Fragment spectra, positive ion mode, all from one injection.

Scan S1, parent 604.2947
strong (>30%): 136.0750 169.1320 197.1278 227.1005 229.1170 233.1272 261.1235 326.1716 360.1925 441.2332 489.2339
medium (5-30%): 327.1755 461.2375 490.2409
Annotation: Fragments: 489.2339 C24H33N4O7+, 261.1235 C14H17N2O3+, 197.1278 C10H17N2O2+. [M+H]+ of C29H41N5O9; probably beta-casochemotide-1, CC(C)C(NC(=O)C1CCCN1C(=O)C(N)Cc1ccc(O)cc1)C(=O)NC(CCC(=O)O)C(=O)N1CCCC1C(=O)O or a near isomer. Likely class: Polypeptides. Retention 141 s.
Chance of each structure for C29H41N5O9 [M+H]+: 0.72 beta-casochemotide-1, CC(C)C(NC(=O)C1CCCN1C(=O)C(N)Cc1ccc(O)cc1)C(=O)NC(CCC(=O)O)C(=O)N1CCCC1C(=O)O | 0.28 other

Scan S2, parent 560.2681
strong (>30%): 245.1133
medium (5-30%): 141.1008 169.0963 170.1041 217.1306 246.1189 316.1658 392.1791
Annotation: Assigned ions: 245.1133 C10H17N2O5+, 217.1306 C8H17N4O3+, 170.1041 C6H12N5O+, 169.0963 C8H13N2O2+. [M+H]+ of C27H37N5O8; probably CC(N)C(=O)N1CCCC1C(=O)NC(Cc1ccccc1)C(=O)N1CCCC1C(=O)NC(CCC(=O)O)C(=O)O or a near isomer. Likely class: Polypeptides. Retention 142 s.
Chance of each structure for C27H37N5O8 [M+H]+: 0.78 CC(N)C(=O)N1CCCC1C(=O)NC(Cc1ccccc1)C(=O)N1CCCC1C(=O)NC(CCC(=O)O)C(=O)O | 0.22 other

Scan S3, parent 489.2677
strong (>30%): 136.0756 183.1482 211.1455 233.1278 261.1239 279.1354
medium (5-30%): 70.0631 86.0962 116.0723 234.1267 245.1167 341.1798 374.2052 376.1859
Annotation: Main product ions: 261.1239 C14H17N2O3+, 233.1278 C13H17N2O2+, 211.1455 C11H19N2O2+, 183.1482 C10H19N2O+. Tentatively CC(C)CC(N)C(=O)N1CCCC1C(=O)NC(Cc1ccc(O)cc1)C(=O)N1CCCC1C(=O)O or a related isomer (C25H36N4O6, [M+H]+). Likely class: Polypeptides. Retention 148 s.
Chance of each structure for C25H36N4O6 [M+H]+: 0.34 CC(C)CC(N)C(=O)N1CCCC1C(=O)NC(Cc1ccc(O)cc1)C(=O)N1CCCC1C(=O)O | 0.06 CCC(C)C(N)C(=O)N1CCCC1C(=O)NC(Cc1ccc(O)cc1)C(=O)N1CCCC1C(=O)O (in silico) | 0.60 other

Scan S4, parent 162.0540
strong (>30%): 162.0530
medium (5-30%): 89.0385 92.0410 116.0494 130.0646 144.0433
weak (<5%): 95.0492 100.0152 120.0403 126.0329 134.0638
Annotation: Losses from the precursor: H2O to 144.0433, 2 H2O to 126.0329. Tentative composition C9H8NO2+. A better scan would help confirm this. Retention 154 s.
Chance of each structure for C9H7NO2 [M+H]+: 0.15 2,8-Quinolinediol, O=c1ccc2cccc(O)c2[nH]1 | 0.03 quinoline-2,6-diol, Oc1ccc2nc(O)ccc2c1 | 0.82 other

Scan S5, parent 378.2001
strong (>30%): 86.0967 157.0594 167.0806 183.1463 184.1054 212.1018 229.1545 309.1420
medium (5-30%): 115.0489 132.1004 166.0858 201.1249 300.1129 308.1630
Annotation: Probably not a sample metabolite as such: magnesium adduct ion, MgC18H30N2O5+. Retention 156 s.

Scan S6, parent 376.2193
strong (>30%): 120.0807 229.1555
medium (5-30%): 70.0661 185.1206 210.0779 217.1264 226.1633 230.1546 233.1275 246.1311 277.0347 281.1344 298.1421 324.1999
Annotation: Tentative composition C20H30N3O4+. Retention 160 s.
Chance of each structure for C20H29N3O4 [M+H]+: 0.38 Phe-Pro-Ile, CCC(C)C(NC(=O)C1CCCN1C(=O)C(N)Cc1ccccc1)C(=O)O | 0.06 CC(C)C(NC(=O)C1CCN(C(=O)C(N)Cc2ccccc2)CC1)C(=O)O | 0.56 other

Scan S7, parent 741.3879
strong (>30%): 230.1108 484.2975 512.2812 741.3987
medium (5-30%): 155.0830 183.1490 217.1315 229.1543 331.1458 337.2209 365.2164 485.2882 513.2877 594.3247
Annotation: Tentatively CCC(C)C(NC(=O)C1CCCN1C(=O)CNC(=O)C1CCCN1C(=O)C(N)Cc1ccccc1)C(=O)N1CCCC1C(=O)NC(CC(N)=O)C(=O)O or a related isomer (C36H52N8O9, [M+H]+). A better scan would help confirm this. Retention 161 s.
Chance of each structure for C36H52N8O9 [M+H]+: 0.54 CCC(C)C(NC(=O)C1CCCN1C(=O)CNC(=O)C1CCCN1C(=O)C(N)Cc1ccccc1)C(=O)N1CCCC1C(=O)NC(CC(N)=O)C(=O)O | 0.46 other

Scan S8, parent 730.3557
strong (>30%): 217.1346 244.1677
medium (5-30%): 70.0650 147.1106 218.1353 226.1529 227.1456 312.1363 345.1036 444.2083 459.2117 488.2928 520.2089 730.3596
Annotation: Ion C35H52N7O8S+, likely [M+H]+ of C35H51N7O8S; structure open. Likely class: Polypeptides. A better scan would help confirm this. Retention 162 s.
Chance of each structure for C35H51N7O8S [M+H]+: 0.20 CSCCC(NC(=O)C1CCC(=O)N1)C(=O)N1CCCC1C(=O)NC(Cc1ccccc1)C(=O)N1CCCC1C(=O)NC(CCCCN)C(=O)O (in silico) | 0.80 other

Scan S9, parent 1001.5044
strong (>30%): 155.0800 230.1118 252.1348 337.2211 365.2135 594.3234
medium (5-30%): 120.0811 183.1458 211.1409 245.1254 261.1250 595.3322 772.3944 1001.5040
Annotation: Fragments: 252.1348 C12H18N3O3+, 120.0811 C8H10N+. Tentative composition C50H69N10O12+. Retention 173 s.
Chance of each structure for C50H68N10O12 [M+H]+: 0.30 CCC(C)C(NC(=O)C1CCCN1C(=O)CNC(=O)C1CCCN1C(=O)C(Cc1ccccc1)NC(=O)C1CCCN1C(=O)C(N)Cc1ccc(O)cc1)C(=O)N1CCCC1C(=O)NC(CC(N)=O)C(=O)O | 0.70 other

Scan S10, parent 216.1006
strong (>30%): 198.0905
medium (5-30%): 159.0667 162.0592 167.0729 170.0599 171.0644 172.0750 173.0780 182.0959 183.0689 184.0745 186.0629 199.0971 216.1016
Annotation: Losses from the precursor: H2O to 198.0905, CH4O to 184.0745. Assigned ions: 198.0905 C13H12NO+, 184.0745 C12H10NO+, 172.0750 C11H10NO+, 170.0599 C11H8NO+. Ion C13H14NO2+, likely [M+H]+ of C13H13NO2; structure open. Retention 175 s.

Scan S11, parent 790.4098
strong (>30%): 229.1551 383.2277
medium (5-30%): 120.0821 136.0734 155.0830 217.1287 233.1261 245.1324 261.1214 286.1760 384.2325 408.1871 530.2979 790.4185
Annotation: Main product ions: 229.1551 C11H21N2O3+, 217.1287 C8H17N4O3+, 155.0830 C7H11N2O2+, 120.0821 C8H10N+. [M+H]+ of C41H55N7O9; probably CCC(C)C(NC(=O)C1CCCN1C(=O)CNC(=O)C1CCCN1C(=O)C(Cc1ccccc1)NC(=O)C1CCCN1C(=O)C(N)Cc1ccc(O)cc1)C(=O)O or a near isomer. Retention 183 s.
Chance of each structure for C41H55N7O9 [M+H]+: 0.71 CCC(C)C(NC(=O)C1CCCN1C(=O)CNC(=O)C1CCCN1C(=O)C(Cc1ccccc1)NC(=O)C1CCCN1C(=O)C(N)Cc1ccc(O)cc1)C(=O)O | 0.29 other

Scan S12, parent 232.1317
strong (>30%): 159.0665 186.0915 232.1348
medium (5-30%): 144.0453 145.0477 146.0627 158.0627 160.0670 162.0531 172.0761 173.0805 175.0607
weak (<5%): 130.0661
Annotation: Peaks explained: 186.0915 C12H12NO+, 172.0761 C11H10NO+, 162.0531 C9H8NO2+, 144.0453 C9H6NO+. [M+H]+ of C14H17NO2; best candidate, uncertain: 1-hydroxy-2-pentylquinolin-4-one, CCCCCc1cc(=O)c2ccccc2n1O. Likely class: Quinolines and derivatives. Retention 206 s.
Chance of each structure for C14H17NO2 [M+H]+: 0.58 1-hydroxy-2-pentylquinolin-4-one, CCCCCc1cc(=O)c2ccccc2n1O | 0.42 other

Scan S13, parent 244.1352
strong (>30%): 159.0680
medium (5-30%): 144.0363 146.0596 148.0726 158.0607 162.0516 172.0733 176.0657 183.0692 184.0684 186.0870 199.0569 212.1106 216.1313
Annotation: Fragment formulas: 158.0607 C10H8NO+, 146.0596 C9H8NO+. Ion C15H18NO2+, likely [M+H]+ of C15H17NO2; structure open. Retention 210 s.

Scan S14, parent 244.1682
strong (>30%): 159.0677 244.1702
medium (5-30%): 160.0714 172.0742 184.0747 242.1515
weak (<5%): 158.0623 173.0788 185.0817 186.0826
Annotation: Likely HHQ, CCCCCCCc1cc(=O)c2ccccc2[nH]1 (C16H21NO, [M+H]+). Likely class: Quinolines and derivatives. Retention 237 s.
Chance of each structure for C16H21NO [M+H]+: 0.87 HHQ, CCCCCCCc1cc(=O)c2ccccc2[nH]1 | 0.13 other

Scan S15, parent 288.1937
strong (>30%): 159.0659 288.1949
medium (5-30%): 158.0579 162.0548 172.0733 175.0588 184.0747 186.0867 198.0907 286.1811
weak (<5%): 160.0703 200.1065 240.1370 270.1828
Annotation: Fragment formulas: 270.1828 C18H24NO+, 240.1370 C16H18NO+, 200.1065 C13H14NO+, 162.0548 C9H8NO2+. Composition C18H26NO2+; not identified further. Retention 241 s.

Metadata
Source: Pseudomonas aeruginosa
MS platform: microTOF LC
Preparation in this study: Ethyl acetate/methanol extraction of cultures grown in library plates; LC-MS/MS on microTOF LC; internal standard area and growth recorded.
Strain: PA14
Extract: ethyl acetate/methanol
Genotype: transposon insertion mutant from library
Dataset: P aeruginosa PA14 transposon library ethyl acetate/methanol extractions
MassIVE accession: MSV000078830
